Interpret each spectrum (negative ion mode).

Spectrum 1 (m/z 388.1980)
msms = [(61.9884, 999), (123.0451, 43, "C7H7O2-")]
Assignment: Ion formula probably C18H30NO8-. Estimated probability 0.70. Energy setting: 27.5.

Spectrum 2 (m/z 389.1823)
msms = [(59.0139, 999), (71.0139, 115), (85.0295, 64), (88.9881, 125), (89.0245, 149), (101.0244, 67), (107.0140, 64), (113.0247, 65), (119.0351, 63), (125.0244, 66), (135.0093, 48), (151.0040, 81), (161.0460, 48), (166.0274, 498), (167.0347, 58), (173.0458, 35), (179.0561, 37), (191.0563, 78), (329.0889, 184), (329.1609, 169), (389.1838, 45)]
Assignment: Neutral losses: C2H4O2 to 329.1609. Candidate ion formulas, none certain: C18H29O9-, score 0.69. The first would be C18H30O9 as [M-H]-. If C18H29O9-: peaks explained: 329.1609 C16H25O7-, 191.0563 C7H11O6-, 167.0347 C8H7O4-, 161.0460 C6H9O5-, 125.0244 C6H5O3-, 119.0351 C4H7O4-, 113.0247 C5H5O3-, 101.0244 C4H5O3-, 89.0245 C3H5O3-, 88.9881 C2HO4-, 85.0295 C4H5O2-, 71.0139 C3H3O2-, 59.0139 C2H3O2-. Energy setting: 27.5.

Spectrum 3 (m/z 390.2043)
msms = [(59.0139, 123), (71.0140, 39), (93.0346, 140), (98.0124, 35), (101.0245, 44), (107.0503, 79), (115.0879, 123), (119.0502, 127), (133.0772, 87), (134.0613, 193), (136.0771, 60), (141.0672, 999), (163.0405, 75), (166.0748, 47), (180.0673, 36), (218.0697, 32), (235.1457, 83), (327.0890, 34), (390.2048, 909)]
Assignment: By mass alone: 141.0672 C6H9N2O2-, 136.0771 C8H10NO-, 133.0772 C8H9N2-, 115.0879 C5H11N2O-, 107.0503 C7H7O-, 93.0346 C6H5O-, 59.0139 C2H3O2-. Candidate ion formulas, none certain: C20H28N3O5-, score 0.10. Energy setting: 27.5.

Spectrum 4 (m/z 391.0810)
msms = [(59.0139, 207, "C2H3O2-"), (71.0139, 64, "C3H3O2-"), (89.0244, 42, "C3H5O3-"), (101.0242, 32), (111.0202, 69), (132.0218, 86), (134.0374, 111, "C8H6O2-•"), (160.0168, 758), (175.0402, 999, "C10H7O3-"), (193.0508, 148, "C10H9O4-"), (217.0512, 61), (355.1040, 305, "C16H19O9- (HCl lost)")]
Assignment: Ion C16H20ClO9-, likely [M+Cl]- of C16H20O9; structure open. Estimated probability 0.78. Energy setting: 27.5.
Structure candidates for C16H20O9 [M+Cl]-, most likely first: COc1cc(C=CC(=O)OC2C(O)OC(CO)C(O)C2O)ccc1O (12%); COc1cc(C=CC(=O)OC(C=O)C(O)C(O)C(O)CO)ccc1O (3%); none of these (85%)

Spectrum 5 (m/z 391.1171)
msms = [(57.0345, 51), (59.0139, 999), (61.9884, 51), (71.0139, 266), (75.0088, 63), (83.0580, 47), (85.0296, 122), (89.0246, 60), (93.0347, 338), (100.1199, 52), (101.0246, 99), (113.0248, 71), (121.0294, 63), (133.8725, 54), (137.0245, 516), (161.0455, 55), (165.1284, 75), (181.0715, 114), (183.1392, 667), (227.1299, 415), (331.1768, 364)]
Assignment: By mass alone: 165.1284 C11H17O-, 113.0248 C5H5O3-, 101.0246 C4H5O3-, 93.0347 C6H5O-, 89.0246 C3H5O3-, 85.0296 C4H5O2-, 75.0088 C2H3O3-, 71.0139 C3H3O2-, 59.0139 C2H3O2-, 57.0345 C3H5O-. Often a marker: 93.0347 (phenolate); isomers are possible. Candidate ion formulas, none certain: C16H24O9P-, score 0.39. Energy setting: 27.5.

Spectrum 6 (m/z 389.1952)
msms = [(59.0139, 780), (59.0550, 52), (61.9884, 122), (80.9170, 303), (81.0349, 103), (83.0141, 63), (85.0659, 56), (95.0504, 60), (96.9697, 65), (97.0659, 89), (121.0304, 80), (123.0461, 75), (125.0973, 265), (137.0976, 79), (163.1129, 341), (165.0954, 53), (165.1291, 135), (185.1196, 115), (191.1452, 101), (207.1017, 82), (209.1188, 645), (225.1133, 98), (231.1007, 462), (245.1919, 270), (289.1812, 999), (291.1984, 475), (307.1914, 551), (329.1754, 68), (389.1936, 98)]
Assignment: By mass alone: 165.1291 C11H17O-, 163.1129 C11H15O-, 137.0976 C9H13O-, 125.0973 C8H13O-, 97.0659 C6H9O-, 95.0504 C6H7O-, 85.0659 C5H9O-, 83.0141 C4H3O2-, 81.0349 C5H5O-, 59.0139 C2H3O2-. Energy setting: 27.5.

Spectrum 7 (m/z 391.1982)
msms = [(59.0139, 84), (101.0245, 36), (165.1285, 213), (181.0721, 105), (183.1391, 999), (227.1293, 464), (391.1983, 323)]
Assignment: By mass alone: 165.1285 C11H17O-, 59.0139 C2H3O2-. Candidate ion formulas, none certain: C18H31O9-, score 0.43. Energy setting: 27.5.

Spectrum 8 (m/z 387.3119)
msms = [(59.0139, 999, "C2H3O2-")]
Assignment: Ion formula probably C22H43O5-. Estimated probability 0.80. Energy setting: 27.5.

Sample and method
Organism listed for the study: Prunus persica
Instrument: Q Exactive
Project: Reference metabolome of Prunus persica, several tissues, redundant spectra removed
